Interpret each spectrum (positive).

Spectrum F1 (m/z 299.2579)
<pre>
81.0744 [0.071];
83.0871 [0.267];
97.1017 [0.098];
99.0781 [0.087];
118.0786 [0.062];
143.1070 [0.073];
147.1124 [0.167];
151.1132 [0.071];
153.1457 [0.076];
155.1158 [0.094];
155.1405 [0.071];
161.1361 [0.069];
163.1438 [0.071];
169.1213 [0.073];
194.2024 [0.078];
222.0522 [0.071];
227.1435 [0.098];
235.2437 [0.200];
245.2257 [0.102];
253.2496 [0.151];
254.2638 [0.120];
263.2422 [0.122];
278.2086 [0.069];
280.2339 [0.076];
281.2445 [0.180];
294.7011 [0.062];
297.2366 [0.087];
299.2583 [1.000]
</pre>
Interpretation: The ion is C18H35O3+. RT = 382 s

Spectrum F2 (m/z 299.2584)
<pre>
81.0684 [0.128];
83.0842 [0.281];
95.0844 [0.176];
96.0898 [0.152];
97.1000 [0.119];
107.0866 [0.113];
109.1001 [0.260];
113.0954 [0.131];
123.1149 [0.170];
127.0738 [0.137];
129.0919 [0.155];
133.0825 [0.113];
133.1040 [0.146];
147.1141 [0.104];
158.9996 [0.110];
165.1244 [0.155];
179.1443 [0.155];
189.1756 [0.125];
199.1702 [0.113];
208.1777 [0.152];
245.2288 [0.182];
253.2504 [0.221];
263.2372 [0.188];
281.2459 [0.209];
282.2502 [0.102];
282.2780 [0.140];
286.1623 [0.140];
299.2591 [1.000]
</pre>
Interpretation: The ion is C18H35O3+. RT = 383 s

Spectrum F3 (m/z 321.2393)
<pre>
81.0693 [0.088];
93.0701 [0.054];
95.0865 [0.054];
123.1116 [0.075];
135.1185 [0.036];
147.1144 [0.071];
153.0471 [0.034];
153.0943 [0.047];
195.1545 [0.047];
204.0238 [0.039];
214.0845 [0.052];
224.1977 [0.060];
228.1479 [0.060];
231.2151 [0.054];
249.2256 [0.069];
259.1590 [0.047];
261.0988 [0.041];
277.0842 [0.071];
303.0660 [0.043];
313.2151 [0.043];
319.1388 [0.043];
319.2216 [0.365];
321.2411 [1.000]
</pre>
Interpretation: The ion is C18H34NaO3+. Another ion of the same compound would help confirm this. RT = 383 s

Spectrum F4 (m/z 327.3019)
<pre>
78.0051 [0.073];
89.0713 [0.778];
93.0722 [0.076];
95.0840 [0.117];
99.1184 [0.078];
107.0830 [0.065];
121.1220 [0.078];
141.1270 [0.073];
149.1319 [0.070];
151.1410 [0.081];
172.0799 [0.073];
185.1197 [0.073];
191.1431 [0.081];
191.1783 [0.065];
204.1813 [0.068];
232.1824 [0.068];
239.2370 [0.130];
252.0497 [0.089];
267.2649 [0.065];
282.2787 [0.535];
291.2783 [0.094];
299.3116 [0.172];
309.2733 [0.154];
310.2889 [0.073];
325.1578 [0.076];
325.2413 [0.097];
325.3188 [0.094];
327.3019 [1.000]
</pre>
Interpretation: The ion is C19H39N2O2+. A better scan would help confirm this. RT = 385 s.
Annotated peaks: 89.0713: C3H9N2O+ | 141.1270: C9H17O+ | 149.1319: C11H17+ | 239.2370: C16H31O+ (loss of C3H8N2O) | 282.2787: C18H36NO+ (loss of CH3NO) | 291.2783: C19H35N2+ (loss of 2 H2O) | 327.3019: C19H39N2O2+ precursor
Candidates for C19H38N2O2 [M+H]+, with the chance of each: N-[2-(methylamino)-2-oxoethyl]hexadecanamide, CCCCCCCCCCCCCCCC(=O)NCC(=O)NC 0.15 | N-[(2S)-1-amino-1-oxopropan-2-yl]hexadecanamide, CCCCCCCCCCCCCCCC(=O)NC(C)C(N)=O 0.11 | N-[(2S)-1-amino-3-methyl-1-oxobutan-2-yl]tetradecanamide, CCCCCCCCCCCCCC(=O)NC(C(N)=O)C(C)C 0.08 | not listed 0.66

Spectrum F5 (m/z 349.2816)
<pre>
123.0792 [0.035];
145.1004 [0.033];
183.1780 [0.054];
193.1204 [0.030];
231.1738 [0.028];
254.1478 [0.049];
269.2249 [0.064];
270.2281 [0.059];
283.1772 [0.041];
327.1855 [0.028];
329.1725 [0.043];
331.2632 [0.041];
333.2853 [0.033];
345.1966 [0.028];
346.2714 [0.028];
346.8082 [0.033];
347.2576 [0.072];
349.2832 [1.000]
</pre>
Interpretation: The ion is C19H38N2NaO2+. Another ion of the same compound would help confirm this. RT = 387 s

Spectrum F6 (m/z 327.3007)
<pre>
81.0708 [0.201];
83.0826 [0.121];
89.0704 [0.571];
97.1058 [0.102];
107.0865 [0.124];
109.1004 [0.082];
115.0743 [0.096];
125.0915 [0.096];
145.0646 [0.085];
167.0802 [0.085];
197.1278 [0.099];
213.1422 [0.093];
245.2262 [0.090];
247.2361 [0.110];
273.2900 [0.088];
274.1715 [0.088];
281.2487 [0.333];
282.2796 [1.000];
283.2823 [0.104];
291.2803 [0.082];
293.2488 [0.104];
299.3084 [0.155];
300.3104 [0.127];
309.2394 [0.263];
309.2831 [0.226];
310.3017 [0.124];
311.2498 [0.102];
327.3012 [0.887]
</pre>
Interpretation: Best ion formula, uncertain: C19H39N2O2+. RT = 388 s

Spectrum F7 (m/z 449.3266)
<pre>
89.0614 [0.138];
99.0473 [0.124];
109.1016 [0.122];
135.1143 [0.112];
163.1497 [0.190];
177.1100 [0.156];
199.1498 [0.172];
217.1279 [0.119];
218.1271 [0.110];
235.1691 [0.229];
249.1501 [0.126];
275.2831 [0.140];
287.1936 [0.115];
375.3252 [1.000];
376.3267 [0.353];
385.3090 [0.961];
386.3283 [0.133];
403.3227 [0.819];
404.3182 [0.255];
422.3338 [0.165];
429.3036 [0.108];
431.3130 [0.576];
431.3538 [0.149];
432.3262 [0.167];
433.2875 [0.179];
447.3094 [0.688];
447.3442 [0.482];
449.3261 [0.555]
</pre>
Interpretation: The ion is C27H45O5+. RT = 388 s

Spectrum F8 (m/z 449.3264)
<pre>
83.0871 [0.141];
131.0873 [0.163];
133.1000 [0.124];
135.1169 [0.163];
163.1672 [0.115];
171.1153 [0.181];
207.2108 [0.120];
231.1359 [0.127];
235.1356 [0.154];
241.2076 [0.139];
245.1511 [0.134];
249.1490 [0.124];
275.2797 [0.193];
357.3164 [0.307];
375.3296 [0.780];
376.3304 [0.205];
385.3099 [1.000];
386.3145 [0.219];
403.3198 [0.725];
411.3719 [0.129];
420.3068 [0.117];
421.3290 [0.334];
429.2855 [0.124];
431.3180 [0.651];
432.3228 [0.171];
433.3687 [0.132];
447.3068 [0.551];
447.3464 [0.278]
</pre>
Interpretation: The ion is C27H45O5+. RT = 389 s
